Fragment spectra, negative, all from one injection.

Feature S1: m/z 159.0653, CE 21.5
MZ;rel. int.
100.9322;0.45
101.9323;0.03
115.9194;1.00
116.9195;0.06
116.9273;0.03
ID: Likely inorganic or metal-containing ion. Estimated probability 0.80. The spectrum may be mixed. Eluted at 13.2 min.

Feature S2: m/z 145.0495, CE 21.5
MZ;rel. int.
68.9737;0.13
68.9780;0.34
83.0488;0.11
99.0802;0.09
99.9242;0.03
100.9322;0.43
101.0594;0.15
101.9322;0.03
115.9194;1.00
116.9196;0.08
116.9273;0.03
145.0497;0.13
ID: Likely inorganic or metal-containing ion. Estimated probability 0.80. The spectrum may be mixed. Eluted at 13.2 min.

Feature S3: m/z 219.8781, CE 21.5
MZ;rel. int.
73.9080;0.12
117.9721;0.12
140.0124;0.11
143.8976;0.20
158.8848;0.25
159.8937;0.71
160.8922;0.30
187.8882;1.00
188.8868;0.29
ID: Likely inorganic or metal-containing ion. Estimated probability 0.80. Eluted at 13.2 min.

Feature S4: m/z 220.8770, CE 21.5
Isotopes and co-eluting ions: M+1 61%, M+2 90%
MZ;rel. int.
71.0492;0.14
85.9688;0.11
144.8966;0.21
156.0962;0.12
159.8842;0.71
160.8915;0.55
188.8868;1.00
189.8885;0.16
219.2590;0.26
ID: Likely inorganic or metal-containing ion. Estimated probability 0.80. Eluted at 13.2 min.

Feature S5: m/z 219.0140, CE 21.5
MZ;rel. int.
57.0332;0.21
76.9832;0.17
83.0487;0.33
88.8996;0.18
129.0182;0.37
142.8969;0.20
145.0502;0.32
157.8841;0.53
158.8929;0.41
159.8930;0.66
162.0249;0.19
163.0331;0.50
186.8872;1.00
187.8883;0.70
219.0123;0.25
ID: Likely inorganic or metal-containing ion. Estimated probability 0.80. Eluted at 13.2 min.

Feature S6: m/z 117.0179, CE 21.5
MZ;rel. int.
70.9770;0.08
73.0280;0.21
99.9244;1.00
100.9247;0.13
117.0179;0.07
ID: Likely inorganic or metal-containing ion. Estimated probability 0.80. The spectrum may be mixed. Eluted at 13.2 min.

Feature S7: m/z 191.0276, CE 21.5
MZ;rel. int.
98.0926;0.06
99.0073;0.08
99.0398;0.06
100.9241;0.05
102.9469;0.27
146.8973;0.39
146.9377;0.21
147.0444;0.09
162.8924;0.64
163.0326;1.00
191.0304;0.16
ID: Likely inorganic or metal-containing ion. Estimated probability 0.80. Eluted at 13.2 min.

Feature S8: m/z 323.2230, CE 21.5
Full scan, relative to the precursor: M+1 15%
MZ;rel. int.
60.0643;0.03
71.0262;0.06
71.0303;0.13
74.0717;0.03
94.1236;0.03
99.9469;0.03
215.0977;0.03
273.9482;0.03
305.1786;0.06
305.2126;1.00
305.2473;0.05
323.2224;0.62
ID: Likely formula C19H32O4 ([M-H]-, ion C19H31O4-). A better scan would help confirm this. Estimated probability 0.82. Eluted at 13.2 min.

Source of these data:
Sample origin: Solanum lycopersicum
MS platform: Thermo Q Exactive Plus Orbitrap
Extract: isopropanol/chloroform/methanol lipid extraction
Material: roots
Strain: Moneymaker
Method: C30 reversed phase, negative mode
Treatment: control (no waterlogging)
Study: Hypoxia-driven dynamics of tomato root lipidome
